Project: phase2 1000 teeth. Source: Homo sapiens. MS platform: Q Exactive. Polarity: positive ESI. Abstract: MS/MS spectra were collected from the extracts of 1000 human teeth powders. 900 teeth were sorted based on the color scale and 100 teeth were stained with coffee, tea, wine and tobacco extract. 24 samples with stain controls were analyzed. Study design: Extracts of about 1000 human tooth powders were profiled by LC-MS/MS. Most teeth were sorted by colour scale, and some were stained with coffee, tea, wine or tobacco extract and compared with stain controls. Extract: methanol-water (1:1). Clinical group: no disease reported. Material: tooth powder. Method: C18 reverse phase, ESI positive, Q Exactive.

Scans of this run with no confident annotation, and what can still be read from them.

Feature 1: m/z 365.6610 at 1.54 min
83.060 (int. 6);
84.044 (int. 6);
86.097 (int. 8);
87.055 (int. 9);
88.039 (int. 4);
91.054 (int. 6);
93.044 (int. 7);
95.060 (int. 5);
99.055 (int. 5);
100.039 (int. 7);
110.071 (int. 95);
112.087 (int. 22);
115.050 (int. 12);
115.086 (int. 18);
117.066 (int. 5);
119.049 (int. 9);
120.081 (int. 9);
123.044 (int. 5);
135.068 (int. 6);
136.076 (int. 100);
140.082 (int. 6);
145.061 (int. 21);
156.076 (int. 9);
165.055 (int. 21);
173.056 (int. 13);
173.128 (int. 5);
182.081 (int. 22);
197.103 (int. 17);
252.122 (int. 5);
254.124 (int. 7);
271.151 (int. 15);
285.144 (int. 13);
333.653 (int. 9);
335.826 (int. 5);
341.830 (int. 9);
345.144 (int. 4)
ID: By mass alone: 156.076 C6H10N3O2+, 145.061 C5H9N2O3+, 140.082 C6H10N3O+, 136.076 C8H10NO+, 120.081 C8H10N+, 117.066 C4H9N2O2+, 115.086 C5H11N2O+, 115.050 C4H7N2O2+, 112.087 C5H10N3+, 110.071 C5H8N3+, 100.039 C4H6NO2+, 95.060 C5H7N2+, 93.044 C5H5N2+, 91.054 C7H7+, 87.055 C3H7N2O+, 86.097 C5H12N+, 84.044 C4H6NO+, 83.060 C4H7N2+. Possible markers: 136.076 (tyrosine immonium), 110.071 (histidine immonium).

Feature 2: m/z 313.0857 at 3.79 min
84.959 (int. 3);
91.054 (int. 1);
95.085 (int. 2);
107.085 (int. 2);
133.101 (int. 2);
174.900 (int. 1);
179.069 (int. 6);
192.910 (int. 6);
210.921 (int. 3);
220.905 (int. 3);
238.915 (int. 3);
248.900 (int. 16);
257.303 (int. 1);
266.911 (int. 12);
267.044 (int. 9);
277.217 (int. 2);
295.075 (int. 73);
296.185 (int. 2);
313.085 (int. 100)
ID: Best ion formula, uncertain: C15H19Cl2N2O+. This scan alone may not settle the call. Estimated probability 0.83.
Chance of each structure for C15H18Cl2N2O [M+H]+: 1-(2,6-dichlorophenyl)-2-(1,3-diethylpyrazol-5-yl)ethanol, CCc1cc(CC(O)c2c(Cl)cccc2Cl)n(CC)n1 0.27 | something else 0.73
Peaks: 267.044: C13H13Cl2N2+ (loss of C2H6O) | 295.075: C15H17Cl2N2+ (loss of H2O) | 313.085: precursor

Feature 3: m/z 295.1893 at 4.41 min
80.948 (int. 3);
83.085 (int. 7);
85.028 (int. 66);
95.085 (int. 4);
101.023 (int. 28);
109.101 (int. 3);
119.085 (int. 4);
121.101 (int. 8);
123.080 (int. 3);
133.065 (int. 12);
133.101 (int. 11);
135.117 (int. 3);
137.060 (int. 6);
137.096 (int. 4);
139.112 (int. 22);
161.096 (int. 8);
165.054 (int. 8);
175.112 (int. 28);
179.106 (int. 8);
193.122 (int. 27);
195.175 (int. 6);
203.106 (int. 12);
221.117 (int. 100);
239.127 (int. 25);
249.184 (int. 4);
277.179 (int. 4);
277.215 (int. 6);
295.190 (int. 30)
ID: Ion C17H27O4+, likely [M+H]+ of C17H26O4; structure open. Estimated probability 0.86.
Peaks: 83.085: C6H11+ | 85.028: C4H5O2+ | 95.085: C7H11+ | 101.023: C4H5O3+ | 119.085: C9H11+ | 121.101: C9H13+ | 133.065: C9H9O+ | 133.101: C10H13+ | 137.060: C8H9O2+ | 139.112: C9H15O+ | 161.096: C11H13O+ | 165.054: C9H9O3+ | 175.112: C12H15O+ | 179.106: C11H15O2+ | 193.122: C12H17O2+ | 195.175: C13H23O+ | 221.117: C13H17O3+ (loss of C4H10O) | 239.127: C13H19O4+ (loss of C4H8) | 295.190: precursor

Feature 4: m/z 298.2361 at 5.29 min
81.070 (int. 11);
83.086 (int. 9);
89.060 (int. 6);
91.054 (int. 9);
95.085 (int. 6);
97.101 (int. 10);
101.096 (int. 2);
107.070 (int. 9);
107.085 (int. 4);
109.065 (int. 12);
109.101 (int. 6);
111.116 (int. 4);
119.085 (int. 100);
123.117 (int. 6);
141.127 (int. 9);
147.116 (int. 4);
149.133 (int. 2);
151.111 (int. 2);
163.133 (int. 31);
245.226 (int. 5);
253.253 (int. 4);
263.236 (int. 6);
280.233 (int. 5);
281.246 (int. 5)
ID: Ion C17H32NO3+, likely [M+NH4]+ of C17H28O3; structure open. Likely class: Benzene and substituted derivatives. Estimated probability 0.89.
Chance of each structure for C17H28O3 [M+NH4]+: CCCCOCCOCCOC(C)(C)c1ccccc1 (in silico) 0.14 | something else 0.86
Peaks: 81.070: C6H9+ | 83.086: C6H11+ | 91.054: C7H7+ | 95.085: C7H11+ | 97.101: C7H13+ | 107.070: C4H11O3+ | 109.065: C7H9O+ | 109.101: C8H13+ | 111.116: C8H15+ | 119.085: C9H11+ | 123.117: C9H15+ | 141.127: C9H17O+ | 163.133: C8H19O3+
